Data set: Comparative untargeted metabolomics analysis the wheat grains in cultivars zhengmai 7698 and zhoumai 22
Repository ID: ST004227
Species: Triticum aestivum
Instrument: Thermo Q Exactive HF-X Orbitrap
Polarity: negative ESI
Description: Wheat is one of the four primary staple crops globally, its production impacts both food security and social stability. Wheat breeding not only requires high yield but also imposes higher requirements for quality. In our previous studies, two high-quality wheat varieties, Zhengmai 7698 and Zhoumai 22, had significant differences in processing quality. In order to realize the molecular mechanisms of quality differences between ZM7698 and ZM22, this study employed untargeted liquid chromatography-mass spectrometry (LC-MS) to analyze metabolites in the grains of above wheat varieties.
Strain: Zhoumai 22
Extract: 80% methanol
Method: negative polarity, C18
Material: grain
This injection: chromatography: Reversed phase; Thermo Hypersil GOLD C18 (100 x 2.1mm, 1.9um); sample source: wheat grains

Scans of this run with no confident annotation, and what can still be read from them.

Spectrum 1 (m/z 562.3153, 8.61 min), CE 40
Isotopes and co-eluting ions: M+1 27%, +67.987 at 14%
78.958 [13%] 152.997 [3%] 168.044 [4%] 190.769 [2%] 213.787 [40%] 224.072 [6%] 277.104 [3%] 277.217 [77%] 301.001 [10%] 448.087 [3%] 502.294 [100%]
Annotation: Tentative composition C27H49NO9P-. A better scan would help confirm this.

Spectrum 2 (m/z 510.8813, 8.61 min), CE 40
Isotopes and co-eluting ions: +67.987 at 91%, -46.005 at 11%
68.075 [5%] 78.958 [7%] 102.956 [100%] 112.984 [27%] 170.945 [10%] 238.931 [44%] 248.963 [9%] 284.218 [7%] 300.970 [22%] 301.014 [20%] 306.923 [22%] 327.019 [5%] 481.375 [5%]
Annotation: Likely inorganic or metal-containing ion. Estimated probability 0.80.

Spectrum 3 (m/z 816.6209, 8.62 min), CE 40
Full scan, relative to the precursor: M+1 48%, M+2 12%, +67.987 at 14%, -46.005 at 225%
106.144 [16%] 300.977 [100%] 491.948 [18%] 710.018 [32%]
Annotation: Tentative composition C45H86NO11-. Another ion of the same compound would help confirm this. Some main peaks are unassigned, so the spectrum may be mixed.

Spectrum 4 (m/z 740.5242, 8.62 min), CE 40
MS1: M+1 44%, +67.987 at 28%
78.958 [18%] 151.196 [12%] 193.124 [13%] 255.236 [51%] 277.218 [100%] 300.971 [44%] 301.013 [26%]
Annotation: Composition C41H75NO8P-; not identified further. A better scan would help confirm this.

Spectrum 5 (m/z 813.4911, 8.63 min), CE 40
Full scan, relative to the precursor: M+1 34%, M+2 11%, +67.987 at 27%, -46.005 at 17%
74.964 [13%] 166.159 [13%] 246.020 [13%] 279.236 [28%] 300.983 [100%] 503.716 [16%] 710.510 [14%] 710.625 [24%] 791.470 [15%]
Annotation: Tentative composition C43H74O12P-. Another ion of the same compound would help confirm this. Some main peaks are unassigned, so the spectrum may be mixed.

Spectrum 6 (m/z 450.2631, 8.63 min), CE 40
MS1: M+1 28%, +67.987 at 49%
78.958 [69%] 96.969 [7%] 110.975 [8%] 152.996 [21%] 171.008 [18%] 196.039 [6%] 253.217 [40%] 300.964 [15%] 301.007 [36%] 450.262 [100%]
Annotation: A weak lead: LPE 16:1, C21H42NO7P, [M-H]-. Estimated probability 0.56.
Peaks: m/z 78.958 O3P- | m/z 96.969 H2O4P- | m/z 253.217 C16H29O2- | m/z 450.262 C21H41NO7P- (precursor)

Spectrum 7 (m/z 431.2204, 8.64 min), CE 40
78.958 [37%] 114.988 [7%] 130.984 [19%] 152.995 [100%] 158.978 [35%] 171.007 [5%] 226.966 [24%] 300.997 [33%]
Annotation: A weak lead: LPA 18:3, C21H37O7P, [M-H]-. Estimated probability 0.57. The spectrum may be mixed.
Peaks: m/z 78.958 O3P- | m/z 152.995 C3H6O5P-

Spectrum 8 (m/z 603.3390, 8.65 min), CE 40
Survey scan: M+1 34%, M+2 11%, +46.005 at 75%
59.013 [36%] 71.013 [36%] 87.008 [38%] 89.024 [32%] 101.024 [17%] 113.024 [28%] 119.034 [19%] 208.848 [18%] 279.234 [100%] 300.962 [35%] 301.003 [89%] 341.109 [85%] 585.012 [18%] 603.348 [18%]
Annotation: Tentative composition C30H51O12-. Another ion of the same compound would help confirm this.

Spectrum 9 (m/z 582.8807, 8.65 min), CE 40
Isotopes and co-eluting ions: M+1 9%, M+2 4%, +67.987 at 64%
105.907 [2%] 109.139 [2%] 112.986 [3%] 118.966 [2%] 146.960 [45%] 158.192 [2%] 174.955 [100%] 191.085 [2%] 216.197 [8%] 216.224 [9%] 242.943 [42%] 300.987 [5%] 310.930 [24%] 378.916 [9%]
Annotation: Likely inorganic or metal-containing ion. Estimated probability 0.80.

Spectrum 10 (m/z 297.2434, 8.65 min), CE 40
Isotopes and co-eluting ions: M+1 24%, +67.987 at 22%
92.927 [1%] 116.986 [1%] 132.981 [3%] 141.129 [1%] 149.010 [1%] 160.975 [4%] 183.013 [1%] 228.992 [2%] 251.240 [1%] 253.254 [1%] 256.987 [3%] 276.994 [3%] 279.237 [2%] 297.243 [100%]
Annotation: Composition C18H33O3-; not identified further. A better scan would help confirm this.

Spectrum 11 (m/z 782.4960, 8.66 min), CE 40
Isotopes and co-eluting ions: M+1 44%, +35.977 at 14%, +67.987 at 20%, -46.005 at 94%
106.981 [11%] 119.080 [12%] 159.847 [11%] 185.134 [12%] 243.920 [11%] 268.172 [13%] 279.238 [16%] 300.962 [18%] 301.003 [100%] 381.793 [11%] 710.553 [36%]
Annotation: Composition C42H73NO10P-; not identified further. Class: Glycerophospholipids. A better scan would help confirm this. Estimated probability 0.90.

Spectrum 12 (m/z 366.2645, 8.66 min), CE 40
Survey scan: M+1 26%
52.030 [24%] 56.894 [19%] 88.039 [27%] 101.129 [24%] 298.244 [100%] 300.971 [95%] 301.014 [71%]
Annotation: Tentative composition C19H37NNaO4-. Another ion of the same compound would help confirm this. Some main peaks are unassigned, so the spectrum may be mixed.

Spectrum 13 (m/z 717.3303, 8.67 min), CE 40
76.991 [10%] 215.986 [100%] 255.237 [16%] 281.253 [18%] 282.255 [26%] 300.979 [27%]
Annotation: Tentative composition C32H52F3O14-. Another ion of the same compound would help confirm this. Estimated probability 0.74. The spectrum may be mixed.
Peaks: m/z 300.979 C8H4F3O9-

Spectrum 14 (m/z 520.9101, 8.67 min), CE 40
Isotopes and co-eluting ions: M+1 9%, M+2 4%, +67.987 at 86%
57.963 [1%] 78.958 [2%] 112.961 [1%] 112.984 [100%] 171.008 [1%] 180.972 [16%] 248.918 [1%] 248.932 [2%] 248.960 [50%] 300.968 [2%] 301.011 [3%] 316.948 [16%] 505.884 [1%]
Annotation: Likely inorganic or metal-containing ion. Estimated probability 0.80.

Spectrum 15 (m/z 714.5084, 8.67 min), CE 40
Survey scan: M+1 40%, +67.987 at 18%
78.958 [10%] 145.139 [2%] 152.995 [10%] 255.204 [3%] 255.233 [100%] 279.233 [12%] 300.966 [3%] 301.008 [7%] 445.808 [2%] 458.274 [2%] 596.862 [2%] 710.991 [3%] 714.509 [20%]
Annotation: Composition C39H73NO8P-; not identified further. A better scan would help confirm this.
